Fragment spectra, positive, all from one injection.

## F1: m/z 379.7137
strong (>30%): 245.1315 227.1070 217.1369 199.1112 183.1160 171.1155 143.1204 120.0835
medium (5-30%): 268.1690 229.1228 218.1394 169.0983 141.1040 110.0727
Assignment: Fragments with one fitting formula: 141.1040 C7H13N2O+. No formula scored well. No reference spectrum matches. tR 3.7 min.

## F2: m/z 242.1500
strong (>30%): 197.1270 [C10H17N2O2+] 110.0720 [C5H8N3+] 86.0975 [C5H12N+] 84.0455 [C4H6NO+]
medium (5-30%): 225.1180 198.1311 169.1340 [C9H17N2O+] 152.1035 [C4H14N3O3+] 141.1018 [C7H13N2O+] 141.0668 [C6H9N2O2+] 129.0674 [C5H9N2O2+] 103.0537 [C8H7+] 101.0714 [C4H9N2O+] 91.0529 [C7H7+]
Assignment: Likely formula C11H19N3O3 ([M+H]+, ion C11H20N3O3+). Likely class: Carboxylic acids and derivatives. This scan alone may not settle the call. Confidence 0.91. tR 2.1 min.
Possible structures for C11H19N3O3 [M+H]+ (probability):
CC(C)CC1NC(=O)C(CCC(N)=O)NC1=O 0.46
3-(5-butan-2-yl-3,6-dioxopiperazin-2-yl)propanamide, CCC(C)C1NC(=O)C(CCC(N)=O)NC1=O (in silico) 0.04
other 0.50

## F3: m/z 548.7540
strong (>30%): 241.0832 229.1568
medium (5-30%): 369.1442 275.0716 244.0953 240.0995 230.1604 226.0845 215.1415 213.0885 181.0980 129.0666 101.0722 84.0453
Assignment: Fragments with one fitting formula: 101.0722 C4H9N2O+, 84.0453 C4H6NO+. No formula scored well. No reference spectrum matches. tR 3.0 min.

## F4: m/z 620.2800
strong (>30%): 326.2091 245.1308 217.1352 213.1262 211.1456 [C11H19N2O2+] 183.1515 [C10H19N2O+] 116.0722 [C5H10NO2+]
medium (5-30%): 360.1939 294.1571 263.1414 233.0971 229.1571 181.0748 167.0839
Assignment: Likely formula C29H41N5O8S ([M+H]+, ion C29H42N5O8S+). Likely class: Polypeptides. This scan alone may not settle the call. Confidence 0.90. tR 3.7 min.
Possible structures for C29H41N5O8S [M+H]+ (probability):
CSCCC(NC(=O)C(N)CCC(=O)O)C(=O)N1CCCC1C(=O)NC(Cc1ccccc1)C(=O)N1CCCC1C(=O)O (in silico) 0.19
other 0.81

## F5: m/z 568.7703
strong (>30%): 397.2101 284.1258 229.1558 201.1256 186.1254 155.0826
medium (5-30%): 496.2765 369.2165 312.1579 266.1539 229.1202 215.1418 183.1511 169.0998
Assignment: No formula scored well. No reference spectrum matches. tR 3.7 min.

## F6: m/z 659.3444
strong (>30%): 358.1991 344.1817 326.2096 268.1675 245.1299 230.1147 [C9H16N3O4+] 229.1552 [C11H21N2O3+] 227.1024 215.1410 211.1454 [C11H19N2O2+] 183.1509 [C10H19N2O+] 169.0973 [C8H13N2O2+] 155.0830 [C7H11N2O2+] 129.1023 [C6H13N2O+]
Assignment: Likely formula C32H46N6O9 ([M+H]+, ion C32H47N6O9+). Likely class: Carboxylic acids and derivatives. This scan alone may not settle the call. Confidence 0.85. tR 3.6 min.
Possible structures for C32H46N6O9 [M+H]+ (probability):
CC(N)C(=O)N1CCCC1C(=O)NC(Cc1ccccc1)C(=O)N1CCCC1C(=O)NC(CCC(=O)O)C(=O)NC(C(=O)O)C(C)C (in silico) 0.18
other 0.82

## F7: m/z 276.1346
strong (>30%): 120.0812 [C8H10N+]
medium (5-30%): 231.1134 [C13H15N2O2+] 186.0916 [C12H12NO+] 121.0847 103.0541 [C8H7+] 84.0449 [C4H6NO+]
weak (<5%): 259.1058 [C14H15N2O3+] 232.1172 187.0950 175.0868 136.0754 130.0660 110.0727 91.0546 [C7H7+]
Assignment: Tentatively Cyclo(S-Phe-S-Gln), NC(=O)CCC1NC(=O)C(Cc2ccccc2)NC1=O or a related isomer (C14H17N3O3, [M+H]+). Likely class: Carboxylic acids and derivatives. Confidence 0.65. tR 2.3 min.
Possible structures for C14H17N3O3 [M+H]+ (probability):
Cyclo(S-Phe-S-Gln), NC(=O)CCC1NC(=O)C(Cc2ccccc2)NC1=O 0.65
other 0.35

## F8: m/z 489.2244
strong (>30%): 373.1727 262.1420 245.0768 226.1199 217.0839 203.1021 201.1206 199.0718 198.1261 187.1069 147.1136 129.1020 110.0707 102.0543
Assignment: Fragments with one fitting formula: 102.0543 C4H8NO2+. No formula scored well. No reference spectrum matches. tR 2.2 min.

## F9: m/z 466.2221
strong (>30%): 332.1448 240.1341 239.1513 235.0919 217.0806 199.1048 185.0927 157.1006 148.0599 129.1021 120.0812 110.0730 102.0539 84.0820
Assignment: Fragments with one fitting formula: 102.0539 C4H8NO2+, 84.0820 C5H10N+. No formula scored well. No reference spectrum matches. tR 2.3 min.

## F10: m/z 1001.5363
strong (>30%): 1001.5364 [C47H73N10O14+ precursor] 787.4025 730.3801 581.3703 421.1741
medium (5-30%): 788.4091 731.3824 710.4109 617.2973 582.3712 310.2129 292.1302 215.1400 [C10H19N2O3+] 197.1307
Assignment: Likely formula C47H72N10O14 ([M+H]+, ion C47H73N10O14+). Likely class: Carboxylic acids and derivatives. Confidence 0.85. tR 3.6 min.
Possible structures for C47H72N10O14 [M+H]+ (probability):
CC(C)CC(NC(=O)C(NC(=O)C1CCCN1C(=O)C(CCC(=O)O)NC(=O)C(CCC(N)=O)NC(=O)C(N)Cc1ccc(O)cc1)C(C)C)C(=O)NCC(=O)N1CCCC1C(=O)NC(C(=O)O)C(C)C 0.43
other 0.57

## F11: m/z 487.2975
strong (>30%): 374.2126 [C25H28NO2+] 273.1628 [C16H21N2O2+] 245.1692 229.1373 215.1412 188.1461 132.0819 [C9H10N+]
medium (5-30%): 375.2191 257.1318 [C20H17+] 230.1367 [C11H20NO4+] 189.1495 183.1533 129.1040 [C6H13N2O+] 105.0710 [C8H9+]
Assignment: Best ion formula, uncertain: C26H39N4O5+. This scan alone may not settle the call. Confidence 0.70. tR 4.3 min.

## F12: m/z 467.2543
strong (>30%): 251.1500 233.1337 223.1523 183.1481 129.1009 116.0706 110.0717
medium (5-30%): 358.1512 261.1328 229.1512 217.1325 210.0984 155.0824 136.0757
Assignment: Fragments with one fitting formula: 116.0706 C5H10NO2+. No formula scored well. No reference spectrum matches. tR 4.0 min.

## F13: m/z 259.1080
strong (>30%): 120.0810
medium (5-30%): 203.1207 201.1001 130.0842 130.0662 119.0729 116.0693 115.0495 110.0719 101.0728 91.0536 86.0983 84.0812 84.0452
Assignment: Mass differences fit C5H7NO3 to 130.0662. Formula candidates: C14H15N2O3+, score 0.69. The first would be C14H14N2O3 as [M+H]+. Under C14H15N2O3+: peaks explained: 201.1001 C12H13N2O+, 130.0662 C9H8N+, 120.0810 C8H10N+, 116.0693 C5H10NO2+, 115.0495 C4H7N2O2+, 101.0728 C4H9N2O+, 91.0536 C7H7+, 84.0812 C5H10N+, 84.0452 C4H6NO+. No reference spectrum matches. tR 2.3 min.

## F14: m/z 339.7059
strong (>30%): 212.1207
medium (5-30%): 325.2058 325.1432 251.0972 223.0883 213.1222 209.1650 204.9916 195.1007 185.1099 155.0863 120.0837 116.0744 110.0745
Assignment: No formula scored well. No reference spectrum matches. tR 4.3 min.

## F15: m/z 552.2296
strong (>30%): 203.1030 [C8H15N2O4+] 136.0759 [C8H10NO+]
medium (5-30%): 366.1622 204.1058 187.0729 [C7H11N2O4+] 159.0775 [C6H11N2O3+] 137.0788
weak (<5%): 350.1340 312.1924 213.1202 [C5H17N4O5+] 197.1276 169.1339 [C9H17N2O+] 129.1012 116.0705
Assignment: Tentatively CC(NC(=O)C(N)CC(=O)O)C(=O)NC(Cc1ccc(O)cc1)C(=O)N1CCCC1C(=O)NC(CO)C(=O)O or a related isomer (C24H33N5O10, [M+H]+). Likely class: Polypeptides. Confidence 0.53. tR 2.1 min.
Possible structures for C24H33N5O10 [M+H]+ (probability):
CC(NC(=O)C(N)CC(=O)O)C(=O)NC(Cc1ccc(O)cc1)C(=O)N1CCCC1C(=O)NC(CO)C(=O)O 0.53
other 0.47

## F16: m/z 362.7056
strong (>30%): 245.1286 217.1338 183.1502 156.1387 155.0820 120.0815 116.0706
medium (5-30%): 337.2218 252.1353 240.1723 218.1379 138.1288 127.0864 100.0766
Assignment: Fragments with one fitting formula: 138.1288 C9H16N+, 116.0706 C5H10NO2+. No formula scored well. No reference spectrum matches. tR 3.9 min.

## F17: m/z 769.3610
strong (>30%): 769.3619 [C39H50N6NaO9+ precursor]
medium (5-30%): 672.3015 654.2948 398.1720 360.1966 326.2119 230.1179 229.1568 215.1422 183.1496 [C10H19N2O+] 126.0553 [C6H8NO2+] 116.0724 [C5H10NO2+]
weak (<5%): 673.3079 245.1321
Assignment: Likely formula C39H50N6O9 ([M+Na]+, ion C39H50N6NaO9+). Another ion of the same compound would help confirm this. Confidence 0.74. tR 4.3 min.

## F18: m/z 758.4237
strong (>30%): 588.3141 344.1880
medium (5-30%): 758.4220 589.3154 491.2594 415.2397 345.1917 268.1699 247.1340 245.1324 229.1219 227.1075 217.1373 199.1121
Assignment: Formula candidates: C38H65NO12P+, score 0.09. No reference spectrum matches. tR 3.8 min.

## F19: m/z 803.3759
strong (>30%): 803.3777 472.2369 332.1441
medium (5-30%): 445.2492 444.2445 441.2332 373.1708 355.1605 333.1487 258.1448 244.1285 215.1374 129.1015 [C6H13N2O+] 84.0817 [C5H10N+]
Assignment: Best ion formula, uncertain: C33H55N8O15+. Confidence 0.56. tR 2.2 min.
Possible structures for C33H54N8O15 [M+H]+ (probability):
CC(C)C(NC(=O)C(CC(=O)O)NC(=O)C(CCC(=O)O)NC(=O)C(N)CCCCN)C(=O)N1CCCC1C(=O)NC(CO)C(=O)NC(CCC(=O)O)C(=O)O (in silico) 0.12
other 0.88

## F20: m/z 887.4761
strong (>30%): 887.4781 480.2866 383.2333 365.2228 337.2263
medium (5-30%): 627.3557 481.2927 366.2252 360.1956 326.2098 261.1269 245.1310 229.1567 217.1361 [C13H17N2O+]
Assignment: Likely formula C46H62N8O10 ([M+H]+, ion C46H63N8O10+). Likely class: Carboxylic acids and derivatives. Confidence 0.89. tR 4.1 min.
Possible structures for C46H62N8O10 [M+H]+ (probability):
CCC(C)C(NC(=O)C1CCCN1C(=O)CNC(=O)C1CCCN1C(=O)C(Cc1ccccc1)NC(=O)C1CCCN1C(=O)C(N)Cc1ccc(O)cc1)C(=O)N1CCCC1C(=O)O 0.38
CC(C)CC(NC(=O)C1CCCN1C(=O)CNC(=O)C1CCCN1C(=O)C(Cc1ccccc1)NC(=O)C1CCCN1C(=O)C(N)Cc1ccc(O)cc1)C(=O)N1CCCC1C(=O)O (in silico) 0.03
other 0.59

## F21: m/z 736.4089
strong (>30%): 736.4005 [C38H54N7O8+ precursor] 621.3376 257.1281 [C15H17N2O2+] 213.1239 [C10H17N2O3+] 201.1394 [C13H17N2+]
medium (5-30%): 622.3443 593.3431 411.2028 377.2174 349.2245 258.1327 229.1355 [C14H17N2O+] 183.1489 [C10H19N2O+] 132.0812 [C9H10N+]
Assignment: Likely formula C38H53N7O8 ([M+H]+, ion C38H54N7O8+). This scan alone may not settle the call. Confidence 0.79. tR 4.0 min.

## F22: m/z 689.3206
strong (>30%): 411.1911 383.1959 340.1539 225.1262 136.0773 [C8H10NO+]
medium (5-30%): 574.2558 [C27H36N5O9+] 412.1940 384.1974 341.1562 312.1577 279.1363 229.1579 [C16H21O+] 197.1308 116.0715 [C5H10NO2+]
Assignment: Likely formula C32H44N6O11 ([M+H]+, ion C32H45N6O11+). Likely class: Polypeptides. This scan alone may not settle the call. Confidence 0.88. tR 3.6 min.

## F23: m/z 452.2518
strong (>30%): 309.1461 229.1551 [C11H21N2O3+] 224.1042 [C10H14N3O3+] 196.1082 [C9H14N3O2+] 179.0832 [C9H11N2O2+] 168.1145 99.0563 [C4H7N2O+]
medium (5-30%): 338.1709 [C16H24N3O5+] 248.1479 241.1553 [C12H21N2O3+] 217.1201 167.1547 [C10H19N2+] 129.1022 [C6H13N2O+] 110.0724 [C5H8N3+]
Assignment: Likely formula C21H33N5O6 ([M+H]+, ion C21H34N5O6+). Confidence 0.83. tR 2.9 min.

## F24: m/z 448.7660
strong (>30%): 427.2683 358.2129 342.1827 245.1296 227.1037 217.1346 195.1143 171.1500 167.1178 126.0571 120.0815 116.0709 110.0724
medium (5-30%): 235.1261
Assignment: Fragments with one fitting formula: 116.0709 C5H10NO2+. No formula scored well. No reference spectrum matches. tR 4.0 min.

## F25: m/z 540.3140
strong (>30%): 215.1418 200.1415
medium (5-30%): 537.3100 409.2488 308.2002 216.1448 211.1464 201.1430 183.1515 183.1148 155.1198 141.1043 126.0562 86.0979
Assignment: Fragments with one fitting formula: 155.1198 C8H15N2O+, 86.0979 C5H12N+. No formula scored well. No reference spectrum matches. tR 3.5 min.

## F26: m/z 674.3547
strong (>30%): 244.1312
medium (5-30%): 504.2470 261.1245 245.1336 233.1300 147.0778 [C5H11N2O3+]
weak (<5%): 505.2505 407.1940 331.1632 268.1665 [C13H22N3O3+] 227.1039 215.1400 171.1136 143.1184
Assignment: Tentatively CC(N)C(=O)NC(C(=O)N1CCCC1C(=O)NC(Cc1ccc(O)cc1)C(=O)N1CCCC1C(=O)NC(CCC(N)=O)C(=O)O)C(C)C or a related isomer (C32H47N7O9, [M+H]+). Confidence 0.51. tR 2.9 min.
Possible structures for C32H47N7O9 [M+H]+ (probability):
CC(N)C(=O)NC(C(=O)N1CCCC1C(=O)NC(Cc1ccc(O)cc1)C(=O)N1CCCC1C(=O)NC(CCC(N)=O)C(=O)O)C(C)C 0.51
other 0.49

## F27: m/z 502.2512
strong (>30%): 187.1080 [C8H15N2O3+]
medium (5-30%): 298.1398 [C13H20N3O5+] 261.1439 [C11H21N2O5+] 244.1272 233.1277 [C13H17N2O2+] 217.0822 [C8H13N2O5+] 199.0726 [C8H11N2O4+] 197.1293 [C10H17N2O2+] 189.0862 [C7H13N2O4+] 188.1116 171.0757 [C7H11N2O3+] 147.0771 [C5H11N2O3+] 130.0480 129.1012 [C6H13N2O+]
Assignment: Likely formula C21H35N5O9 ([M+H]+, ion C21H36N5O9+). This scan alone may not settle the call. Confidence 0.82. tR 2.1 min.

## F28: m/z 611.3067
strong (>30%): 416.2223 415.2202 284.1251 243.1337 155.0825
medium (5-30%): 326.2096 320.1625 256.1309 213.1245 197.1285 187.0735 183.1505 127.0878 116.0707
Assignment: Fragments with one fitting formula: 116.0707 C5H10NO2+. No formula scored well. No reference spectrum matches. tR 3.6 min.

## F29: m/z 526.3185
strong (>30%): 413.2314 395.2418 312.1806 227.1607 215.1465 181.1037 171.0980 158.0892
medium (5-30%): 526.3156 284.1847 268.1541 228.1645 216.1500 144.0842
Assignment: No formula scored well. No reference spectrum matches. tR 4.2 min.

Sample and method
Source given for the study: environmental samples
Mass spectrometer: maXis
Preparation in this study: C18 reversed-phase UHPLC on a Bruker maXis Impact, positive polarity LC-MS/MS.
Setting: cave
Material: bacterial isolate
Project: Cave Bacteria Metabolic Profiling
Keywords: Cave Bacteria
Accession: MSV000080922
